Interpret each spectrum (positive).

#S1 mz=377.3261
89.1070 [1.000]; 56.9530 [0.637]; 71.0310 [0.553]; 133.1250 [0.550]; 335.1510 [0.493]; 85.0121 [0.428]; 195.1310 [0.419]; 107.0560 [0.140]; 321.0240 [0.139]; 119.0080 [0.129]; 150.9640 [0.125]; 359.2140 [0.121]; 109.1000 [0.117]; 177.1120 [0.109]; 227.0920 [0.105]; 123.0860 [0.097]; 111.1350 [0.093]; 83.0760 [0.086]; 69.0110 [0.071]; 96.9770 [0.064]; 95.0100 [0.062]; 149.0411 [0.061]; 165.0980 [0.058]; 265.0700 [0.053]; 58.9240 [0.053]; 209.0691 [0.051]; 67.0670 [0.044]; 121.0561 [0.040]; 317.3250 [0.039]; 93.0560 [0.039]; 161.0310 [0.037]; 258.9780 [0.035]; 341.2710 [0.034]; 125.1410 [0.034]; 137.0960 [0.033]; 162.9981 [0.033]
The ion is C21H45O5+. A better scan would help confirm this. Much of the strong signal is not assigned to this ion. Retention 16.2 min.

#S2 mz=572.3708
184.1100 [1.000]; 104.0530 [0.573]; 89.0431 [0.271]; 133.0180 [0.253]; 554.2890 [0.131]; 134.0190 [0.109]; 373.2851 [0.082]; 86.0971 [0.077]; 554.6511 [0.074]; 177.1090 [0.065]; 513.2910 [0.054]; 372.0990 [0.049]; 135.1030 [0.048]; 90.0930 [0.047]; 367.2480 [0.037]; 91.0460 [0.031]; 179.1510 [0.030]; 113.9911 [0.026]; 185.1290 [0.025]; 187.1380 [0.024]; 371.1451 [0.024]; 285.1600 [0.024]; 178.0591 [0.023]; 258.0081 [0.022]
Ion formula probably C30H55NO7P+. A better scan would help confirm this. Retention 16.2 min.

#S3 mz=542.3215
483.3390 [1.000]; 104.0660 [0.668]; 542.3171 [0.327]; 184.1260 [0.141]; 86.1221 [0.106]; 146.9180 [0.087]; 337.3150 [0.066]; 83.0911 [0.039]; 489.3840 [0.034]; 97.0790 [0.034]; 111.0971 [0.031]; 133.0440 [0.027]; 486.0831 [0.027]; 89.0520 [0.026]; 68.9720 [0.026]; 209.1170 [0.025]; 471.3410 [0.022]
The ion is C26H50NNaO7P+. Another ion of the same compound would help confirm this. Much of the strong signal is not assigned to this ion. Retention 16.2 min.

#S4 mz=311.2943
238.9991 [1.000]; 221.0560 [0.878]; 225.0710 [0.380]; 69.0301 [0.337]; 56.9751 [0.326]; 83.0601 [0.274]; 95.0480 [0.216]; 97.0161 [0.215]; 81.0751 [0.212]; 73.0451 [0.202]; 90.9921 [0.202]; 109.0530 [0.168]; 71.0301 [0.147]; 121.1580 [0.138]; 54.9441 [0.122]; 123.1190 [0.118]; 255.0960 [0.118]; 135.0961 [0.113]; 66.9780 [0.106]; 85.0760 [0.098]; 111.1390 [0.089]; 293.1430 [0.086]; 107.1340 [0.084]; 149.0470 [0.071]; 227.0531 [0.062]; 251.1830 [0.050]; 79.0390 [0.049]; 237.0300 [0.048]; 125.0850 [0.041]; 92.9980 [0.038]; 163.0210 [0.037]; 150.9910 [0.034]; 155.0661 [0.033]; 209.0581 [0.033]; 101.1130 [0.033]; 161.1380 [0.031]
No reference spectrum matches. No confident formula. Retention 16.2 min.

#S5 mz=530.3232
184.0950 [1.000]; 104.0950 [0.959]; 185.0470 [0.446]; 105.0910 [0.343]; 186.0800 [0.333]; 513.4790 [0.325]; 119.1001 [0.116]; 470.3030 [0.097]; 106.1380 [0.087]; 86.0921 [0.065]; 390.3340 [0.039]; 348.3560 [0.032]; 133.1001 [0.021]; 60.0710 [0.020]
The ion is C27H49NO7P+. A better scan would help confirm this. Retention 16.2 min.

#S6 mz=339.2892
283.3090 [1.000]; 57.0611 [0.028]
The ion is C21H39O3+. A better scan would help confirm this. Much of the strong signal is not assigned to this ion. Retention 16.2 min.

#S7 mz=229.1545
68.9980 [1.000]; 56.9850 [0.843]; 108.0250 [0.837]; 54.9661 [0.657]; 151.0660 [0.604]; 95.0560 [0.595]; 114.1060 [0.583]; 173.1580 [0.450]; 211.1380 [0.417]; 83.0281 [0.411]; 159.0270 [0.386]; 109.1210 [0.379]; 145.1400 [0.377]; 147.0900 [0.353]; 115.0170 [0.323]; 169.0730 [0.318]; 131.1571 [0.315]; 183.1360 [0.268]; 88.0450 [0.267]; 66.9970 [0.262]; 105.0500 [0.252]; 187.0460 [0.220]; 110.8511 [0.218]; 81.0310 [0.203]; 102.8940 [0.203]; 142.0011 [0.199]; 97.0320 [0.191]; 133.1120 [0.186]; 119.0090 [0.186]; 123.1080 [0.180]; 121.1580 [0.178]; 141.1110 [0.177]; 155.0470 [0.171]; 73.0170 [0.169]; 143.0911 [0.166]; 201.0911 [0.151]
Ion formula probably C11H21N2O3+. A better scan would help confirm this. Retention 16.2 min.

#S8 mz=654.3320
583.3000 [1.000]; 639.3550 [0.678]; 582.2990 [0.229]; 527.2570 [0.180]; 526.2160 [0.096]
Ion formula probably C33H54NO8P2+. A better scan would help confirm this. Retention 16.2 min.

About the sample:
Source: Homo sapiens
Mass spectrometer: Orbitrap Eclipse
Method: MS/MS in quadrupole linear ion trap
Material: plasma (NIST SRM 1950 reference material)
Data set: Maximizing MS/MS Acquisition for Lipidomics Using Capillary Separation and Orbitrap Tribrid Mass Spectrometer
Tags: lipidomics, nanoLC, tribrid instrument
Repository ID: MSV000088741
